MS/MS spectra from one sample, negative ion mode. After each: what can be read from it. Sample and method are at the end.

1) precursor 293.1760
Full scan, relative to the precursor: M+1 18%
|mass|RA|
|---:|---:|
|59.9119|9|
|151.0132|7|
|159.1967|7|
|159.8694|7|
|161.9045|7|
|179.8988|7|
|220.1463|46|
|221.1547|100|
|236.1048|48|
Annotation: Candidate ion formulas, none certain: C17H25O4- (59% of fragment height). Retention 6.7 min. CE 77.

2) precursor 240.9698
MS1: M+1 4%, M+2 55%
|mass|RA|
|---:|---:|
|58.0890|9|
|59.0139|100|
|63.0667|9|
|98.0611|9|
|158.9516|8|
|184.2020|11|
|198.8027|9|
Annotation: No annotation. Retention 6.7 min. CE 77.

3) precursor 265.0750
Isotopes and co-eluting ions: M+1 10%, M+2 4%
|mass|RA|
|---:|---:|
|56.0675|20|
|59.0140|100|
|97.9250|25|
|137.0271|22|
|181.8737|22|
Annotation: Tentative composition C10H17O6S-. (p = 0.62). Retention 6.7 min. CE 77.
Peaks:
59.0140 C2H3O2-
137.0271 C4H9O3S-

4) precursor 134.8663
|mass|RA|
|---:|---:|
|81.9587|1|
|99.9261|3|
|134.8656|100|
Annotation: Likely inorganic or metal-containing ion. This scan alone may not settle the call. (p = 0.77). Retention 6.7 min. CE 77.

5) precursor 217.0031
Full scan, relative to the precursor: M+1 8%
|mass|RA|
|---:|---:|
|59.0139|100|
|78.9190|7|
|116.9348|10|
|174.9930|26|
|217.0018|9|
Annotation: Tentative composition C4H9O8S-. Another ion of the same compound would help confirm this. (p = 0.68). Retention 6.7 min. CE 77.
Peaks:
59.0139 C2H3O2-
217.0018 C4H9O8S- precursor

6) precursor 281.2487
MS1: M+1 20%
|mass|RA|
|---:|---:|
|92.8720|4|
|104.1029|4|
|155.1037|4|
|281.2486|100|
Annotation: Likely formula C18H34O2 ([M-H]-, ion C18H33O2-). Retention 6.7 min. CE 77.

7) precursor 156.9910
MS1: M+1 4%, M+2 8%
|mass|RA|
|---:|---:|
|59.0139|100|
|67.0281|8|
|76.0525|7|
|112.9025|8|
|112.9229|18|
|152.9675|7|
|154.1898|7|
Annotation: Precursor loses H3PO4 to 59.0139. Retention 6.7 min. CE 77.

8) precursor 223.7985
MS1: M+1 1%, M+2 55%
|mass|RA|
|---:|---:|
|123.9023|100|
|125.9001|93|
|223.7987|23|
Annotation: Likely inorganic or metal-containing ion. This scan alone may not settle the call. (p = 0.78). Retention 6.7 min. CE 77.

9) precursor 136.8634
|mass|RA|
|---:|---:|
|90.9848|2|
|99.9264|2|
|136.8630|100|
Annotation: Likely inorganic or metal-containing ion. This scan alone may not settle the call. (p = 0.77) The spectrum may be mixed. Retention 6.7 min. CE 77.

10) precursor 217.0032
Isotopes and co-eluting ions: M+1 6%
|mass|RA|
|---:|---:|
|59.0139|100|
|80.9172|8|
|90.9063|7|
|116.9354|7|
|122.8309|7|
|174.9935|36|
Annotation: Likely formula C3H8O6S ([M+HCOO]-, ion C4H9O8S-). Another ion of the same compound would help confirm this. (p = 0.70). Retention 6.7 min. CE 77.
Peaks:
59.0139 C2H3O2-

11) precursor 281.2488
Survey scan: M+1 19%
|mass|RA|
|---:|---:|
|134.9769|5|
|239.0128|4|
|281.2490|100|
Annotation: Ion formula C18H33O2-; adduct and structure open. This scan alone may not settle the call. Retention 6.8 min. CE 77.

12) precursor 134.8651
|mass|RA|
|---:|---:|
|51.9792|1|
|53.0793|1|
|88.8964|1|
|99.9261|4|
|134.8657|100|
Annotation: Likely inorganic or metal-containing ion. (p = 0.65). Retention 6.8 min. CE 77.

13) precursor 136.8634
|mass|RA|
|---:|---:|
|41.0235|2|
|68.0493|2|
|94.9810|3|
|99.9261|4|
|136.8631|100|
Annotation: Likely inorganic or metal-containing ion. This scan alone may not settle the call. (p = 0.75) The spectrum may be mixed. Retention 6.8 min. CE 77.

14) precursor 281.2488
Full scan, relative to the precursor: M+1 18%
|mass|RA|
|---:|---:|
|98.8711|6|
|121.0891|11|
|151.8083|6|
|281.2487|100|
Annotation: Ion formula C18H33O2-; adduct and structure open. Retention 6.8 min. CE 77.

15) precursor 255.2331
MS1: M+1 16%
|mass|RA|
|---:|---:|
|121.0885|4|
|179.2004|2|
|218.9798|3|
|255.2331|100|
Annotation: Ion formula C16H31O2-; adduct and structure open. Retention 6.8 min. CE 77.

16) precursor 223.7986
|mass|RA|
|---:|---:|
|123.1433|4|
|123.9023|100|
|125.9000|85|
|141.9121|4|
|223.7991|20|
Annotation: Likely inorganic or metal-containing ion. (p = 0.65). Retention 6.9 min. CE 77.

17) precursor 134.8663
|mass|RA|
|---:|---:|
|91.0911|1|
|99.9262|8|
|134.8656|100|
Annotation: Likely inorganic or metal-containing ion. This scan alone may not settle the call. (p = 0.78) The spectrum may be mixed. Retention 6.9 min. CE 77.

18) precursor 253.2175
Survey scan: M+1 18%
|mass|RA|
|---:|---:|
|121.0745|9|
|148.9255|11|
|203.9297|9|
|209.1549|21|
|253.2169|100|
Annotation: Likely formula C16H30O2 ([M-H]-, ion C16H29O2-). Retention 6.9 min. CE 77.

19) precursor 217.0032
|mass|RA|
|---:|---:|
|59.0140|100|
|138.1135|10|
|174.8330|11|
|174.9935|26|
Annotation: Tentative composition C4H9O8S-. Another ion of the same compound would help confirm this. (p = 0.66). Retention 6.9 min. CE 77.
Peaks:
59.0140 C2H3O2-

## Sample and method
Organism or sample type: Escherichia coli
Instrument: Thermo Orbitrap Exploris 240
Dose: 4x MIC
Material: bacterial cell pellet
Time: 2 h
Strain: clinical isolate
Title: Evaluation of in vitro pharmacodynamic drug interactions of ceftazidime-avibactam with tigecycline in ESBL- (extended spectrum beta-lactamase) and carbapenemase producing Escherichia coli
